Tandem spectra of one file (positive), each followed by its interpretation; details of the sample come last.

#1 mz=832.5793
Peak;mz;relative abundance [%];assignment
1;184.0731;100.0;
2;832.5897;59.6;C46H84NNaO8P+ (precursor)
3;649.5122;41.2;
4;146.9850;35.1;C4H4O4P+
5;773.5064;26.5;C43H75NaO8P+ loss of C3H9N
6;650.5220;20.3;C37H74NNaO4P+
7;774.5123;16.4;C43H76NaO8P+•
8;775.5274;13.0;C43H77NaO8P+ loss of C3H7N
9;133.0890;8.8;
10;86.1001;7.9;
11;341.3034;6.8;C21H41O3+
12;651.5276;6.5;
13;489.2314;6.2;
14;776.6208;5.2;
15;185.0775;4.9;
16;207.9966;4.9;
17;776.5266;4.9;C42H76NNaO8P+ loss of C4H8
18;107.0843;4.6;
Result: Tentative composition C46H84NNaO8P+. Class: Glycerophospholipids. (p = 0.61). Retention time: 8.4 min.

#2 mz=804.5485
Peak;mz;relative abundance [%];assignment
1;184.0745;100.0;
2;146.9842;25.0;C4H4O4P+
3;621.4778;14.2;
4;804.5529;13.7;C46H79NO8P+ (precursor)
5;745.4714;8.9;
6;379.2789;6.0;
7;749.5095;5.9;C43H74O8P+ loss of C3H5N
8;743.4642;5.5;
9;746.4703;5.1;
10;625.5122;4.6;
11;86.1012;3.9;
12;622.5008;3.7;
13;747.4902;3.1;
14;185.0829;3.1;
15;619.4680;3.1;
Result: C46H79NO8P+; most likely C46H78NO8P as [M+H]+. No structure assigned. Class: Glycerophospholipids. (p = 0.87). Retention time: 8.4 min.

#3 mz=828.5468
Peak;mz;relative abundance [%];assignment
1;184.0757;100.0;
2;146.9828;22.0;
3;649.5155;15.1;
4;133.0868;13.6;
5;773.4997;11.2;C44H72NO8P+•
6;393.2072;10.2;
7;645.4714;10.0;
8;828.5428;9.7;
9;147.1070;9.5;
10;164.9849;9.2;
11;643.4574;8.9;
12;650.5181;7.9;
13;86.1051;7.6;
14;526.2415;7.3;
15;131.0735;7.2;
16;270.9779;6.7;
17;508.2526;6.7;
18;826.5482;6.5;
Result: C48H79NO8P+; most likely C48H78NO8P as [M+H]+. No structure assigned. Class: Glycerophospholipids. (p = 0.74). Retention time: 8.5 min.

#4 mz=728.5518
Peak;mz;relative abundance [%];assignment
1;184.0734;100.0;
2;339.2879;25.5;C21H39O3+
3;146.9851;12.9;C4H4O4P+
4;666.4850;12.3;C38H69NO6P+ loss of C3H10O
5;390.2765;8.8;C20H41NO4P+
6;542.4880;8.6;
7;133.0995;6.1;
8;199.0927;5.6;
9;185.0766;5.3;
10;147.1031;5.2;
11;458.2558;4.9;
12;340.2932;4.4;
13;262.2570;4.3;
14;181.1595;4.2;C12H21O+
15;235.1562;4.2;
16;177.0722;4.1;
17;249.1753;4.1;
18;177.1153;3.7;
Result: A weak lead: PC 33:1, C41H80NO8P, [M+H-H2O]+. (p = 0.58). Retention time: 8.5 min.

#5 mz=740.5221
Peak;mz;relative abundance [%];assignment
1;184.0751;100.0;
2;599.4972;27.3;
3;185.0754;13.8;
4;101.0658;9.4;
5;133.1080;7.8;
6;311.2524;7.7;
7;146.9855;7.0;C4H4O4P+
8;237.1144;7.0;
9;219.1561;6.7;
10;186.0879;6.4;C5H17NO4P+
11;187.1485;6.4;C14H19+
12;413.1598;6.2;
13;368.1890;5.8;C22H26NO4+
14;349.2054;5.7;
15;379.2830;5.6;C23H39O4+
16;600.5057;5.6;
17;107.0888;5.5;
18;195.1417;5.5;
Result: Tentative composition C41H75NO8P+. Class: Glycerophospholipids. (p = 0.77). Retention time: 8.5 min.

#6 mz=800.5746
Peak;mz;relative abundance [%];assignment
1;184.0741;100.0;
2;146.9836;13.8;C4H4O4P+
3;621.4819;10.8;
4;800.5777;6.5;C44H83NO9P+ (precursor)
5;745.4500;6.5;
6;599.4991;5.5;
7;745.4856;4.9;
8;133.0857;4.1;
9;177.1189;4.1;
10;619.4773;3.6;
Result: A weak lead: PC 36:3;O, C44H82NO9P, [M+H]+. (p = 0.54). Retention time: 8.5 min.

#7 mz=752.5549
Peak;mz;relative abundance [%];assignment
1;184.0733;100.0;
2;146.9846;29.9;C4H4O4P+
3;573.4818;22.1;
4;697.4684;19.9;
5;135.1126;11.1;
6;613.5591;9.8;C41H73O3+
7;386.2731;8.7;
8;707.4778;8.0;
9;133.0851;7.6;
10;191.1258;7.6;
11;392.2894;7.3;
12;552.5076;7.0;
13;129.0646;7.0;
14;385.2666;7.0;
15;551.4651;7.0;
16;164.0100;6.5;C4H7NO4P+
17;111.0479;6.2;
18;393.2698;6.1;
Result: Tentative composition C43H79NO7P+. Class: Glycerophospholipids. (p = 0.80). Retention time: 8.7 min.

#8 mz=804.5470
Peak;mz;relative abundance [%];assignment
1;146.9841;100.0;C4H4O4P+
2;804.5496;76.7;C44H80NNaO8P+ (precursor)
3;621.4824;68.9;
4;184.0746;51.1;
5;745.4764;49.5;C41H71NaO8P+ loss of C3H9N
6;622.4904;27.8;C35H70NNaO4P+
7;746.4804;21.6;
8;599.5001;21.1;
9;625.5165;17.5;
10;749.5091;17.2;
11;86.1033;9.9;
12;623.4968;9.2;
13;600.5022;7.6;
14;747.4790;6.8;
15;164.9934;5.4;C2H7NaO5P+
16;465.2335;4.8;
17;802.5349;4.4;
18;603.5306;4.2;
Result: C44H80NNaO8P+; most likely C44H80NO8P as [M+Na]+. No structure assigned. Class: Glycerophospholipids. (p = 0.82). Retention time: 8.8 min.

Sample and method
Organism or sample type: Mus musculus
Instrument: maXis 4G
Study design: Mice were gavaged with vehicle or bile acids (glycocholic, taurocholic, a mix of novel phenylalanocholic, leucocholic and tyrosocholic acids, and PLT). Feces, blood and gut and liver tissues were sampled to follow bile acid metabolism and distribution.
Sample metadata: material: liver; extract: methanol-water (7:3); treatment: glycocholic acid gavage
Study: Bile acids gavage experiment
